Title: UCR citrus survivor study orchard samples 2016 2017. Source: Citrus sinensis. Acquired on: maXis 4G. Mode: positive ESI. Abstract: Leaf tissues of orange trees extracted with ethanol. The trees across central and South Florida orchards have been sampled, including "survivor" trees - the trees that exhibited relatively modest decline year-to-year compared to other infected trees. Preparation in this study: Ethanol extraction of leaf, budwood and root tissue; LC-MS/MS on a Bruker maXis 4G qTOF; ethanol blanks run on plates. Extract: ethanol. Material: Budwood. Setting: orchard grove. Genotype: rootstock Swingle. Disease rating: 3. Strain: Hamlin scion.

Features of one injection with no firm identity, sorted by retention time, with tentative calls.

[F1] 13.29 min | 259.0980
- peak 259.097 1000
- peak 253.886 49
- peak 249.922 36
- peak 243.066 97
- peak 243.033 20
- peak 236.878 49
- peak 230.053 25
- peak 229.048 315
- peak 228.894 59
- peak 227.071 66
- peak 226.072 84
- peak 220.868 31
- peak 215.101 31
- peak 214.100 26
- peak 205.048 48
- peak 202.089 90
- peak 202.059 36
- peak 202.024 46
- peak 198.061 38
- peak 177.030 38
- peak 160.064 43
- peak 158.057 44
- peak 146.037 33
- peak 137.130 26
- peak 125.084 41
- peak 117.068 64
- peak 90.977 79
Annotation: The ion is C15H15O4+. This scan alone may not settle the call.

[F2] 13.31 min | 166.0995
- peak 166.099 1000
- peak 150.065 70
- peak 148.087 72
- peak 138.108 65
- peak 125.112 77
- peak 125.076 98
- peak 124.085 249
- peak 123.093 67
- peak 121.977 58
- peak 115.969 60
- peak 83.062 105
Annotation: Precursor loses HNCO to 123.093. Low-mass fragments fit 123.093 C7H11N2+.

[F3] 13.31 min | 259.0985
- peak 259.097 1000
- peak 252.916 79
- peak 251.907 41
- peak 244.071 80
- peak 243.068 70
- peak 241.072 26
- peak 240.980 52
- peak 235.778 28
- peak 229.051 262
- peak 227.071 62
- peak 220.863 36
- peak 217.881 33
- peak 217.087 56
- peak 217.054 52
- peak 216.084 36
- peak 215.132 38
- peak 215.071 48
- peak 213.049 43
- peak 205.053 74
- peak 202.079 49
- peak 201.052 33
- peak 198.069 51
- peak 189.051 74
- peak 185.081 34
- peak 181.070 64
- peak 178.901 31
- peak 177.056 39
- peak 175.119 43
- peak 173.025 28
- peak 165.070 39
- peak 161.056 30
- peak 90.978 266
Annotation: Tentative composition C15H15O4+.

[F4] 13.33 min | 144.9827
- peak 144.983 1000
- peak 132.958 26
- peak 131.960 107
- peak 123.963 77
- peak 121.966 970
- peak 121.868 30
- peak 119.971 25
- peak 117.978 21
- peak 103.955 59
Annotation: Reads as inorganic or metal-containing ion.

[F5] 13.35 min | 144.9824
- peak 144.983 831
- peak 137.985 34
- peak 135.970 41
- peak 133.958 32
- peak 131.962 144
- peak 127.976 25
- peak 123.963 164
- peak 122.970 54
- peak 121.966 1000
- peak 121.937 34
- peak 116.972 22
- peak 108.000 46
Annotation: Reads as inorganic or metal-containing ion.

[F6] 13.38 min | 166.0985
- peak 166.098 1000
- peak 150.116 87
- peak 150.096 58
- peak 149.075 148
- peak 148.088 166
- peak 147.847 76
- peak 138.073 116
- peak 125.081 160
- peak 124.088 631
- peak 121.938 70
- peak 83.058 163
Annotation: Tentative composition C8H12N3O+. This scan alone may not settle the call.

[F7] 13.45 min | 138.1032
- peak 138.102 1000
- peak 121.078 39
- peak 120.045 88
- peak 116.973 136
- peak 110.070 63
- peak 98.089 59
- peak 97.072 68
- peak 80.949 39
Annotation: Tentative composition C7H12N3+. This scan alone may not settle the call.

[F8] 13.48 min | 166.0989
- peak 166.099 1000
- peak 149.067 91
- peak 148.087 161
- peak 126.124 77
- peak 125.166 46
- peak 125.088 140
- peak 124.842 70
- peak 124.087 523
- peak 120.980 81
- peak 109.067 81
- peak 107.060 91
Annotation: Formula candidates: C8H12N3O+ 0.17.

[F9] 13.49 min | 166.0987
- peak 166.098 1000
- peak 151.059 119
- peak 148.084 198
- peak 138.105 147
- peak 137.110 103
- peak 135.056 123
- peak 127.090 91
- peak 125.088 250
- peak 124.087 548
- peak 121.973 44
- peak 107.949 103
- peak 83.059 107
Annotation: Tentative composition C8H12N3O+. This scan alone may not settle the call.

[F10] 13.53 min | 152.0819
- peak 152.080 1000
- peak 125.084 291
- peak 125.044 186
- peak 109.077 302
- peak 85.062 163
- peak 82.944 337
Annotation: Tentative composition C7H10N3O+.

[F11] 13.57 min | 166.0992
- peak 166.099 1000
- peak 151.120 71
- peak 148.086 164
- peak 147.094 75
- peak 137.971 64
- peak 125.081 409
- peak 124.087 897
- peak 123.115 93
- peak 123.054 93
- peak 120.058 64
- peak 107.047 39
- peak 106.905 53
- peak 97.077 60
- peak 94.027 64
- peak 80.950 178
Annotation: Precursor loses C2H2O to 124.087. Low-mass fragments fit 97.077 C5H9N2+.

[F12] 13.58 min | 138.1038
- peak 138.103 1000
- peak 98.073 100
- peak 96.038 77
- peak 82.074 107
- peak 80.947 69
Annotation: The ion is C7H12N3+. This scan alone may not settle the call.

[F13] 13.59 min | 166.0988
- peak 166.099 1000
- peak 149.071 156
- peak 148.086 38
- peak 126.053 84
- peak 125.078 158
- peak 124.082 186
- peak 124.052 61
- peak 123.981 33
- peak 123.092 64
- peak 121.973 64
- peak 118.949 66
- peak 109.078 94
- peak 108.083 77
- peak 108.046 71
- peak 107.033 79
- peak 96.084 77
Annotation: Tentative composition C8H12N3O+. This scan alone may not settle the call.

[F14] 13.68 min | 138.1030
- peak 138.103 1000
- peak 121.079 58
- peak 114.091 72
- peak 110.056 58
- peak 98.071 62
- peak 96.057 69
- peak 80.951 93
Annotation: Tentative composition C7H12N3+. This scan alone may not settle the call.

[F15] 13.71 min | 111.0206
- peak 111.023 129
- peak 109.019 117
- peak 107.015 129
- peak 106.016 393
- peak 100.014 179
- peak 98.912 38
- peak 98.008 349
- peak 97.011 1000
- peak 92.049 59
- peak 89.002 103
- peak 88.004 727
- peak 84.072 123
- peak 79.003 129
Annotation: Tentative composition C2H8O3P+. This scan alone may not settle the call. Much of the strong signal is not assigned to this ion.

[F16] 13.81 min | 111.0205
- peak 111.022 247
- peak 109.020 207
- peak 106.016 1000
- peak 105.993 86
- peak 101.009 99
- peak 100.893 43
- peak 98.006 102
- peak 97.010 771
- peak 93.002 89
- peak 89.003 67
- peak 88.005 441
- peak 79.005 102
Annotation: Tentative composition C2H8O3P+. This scan alone may not settle the call. Much of the strong signal is not assigned to this ion.
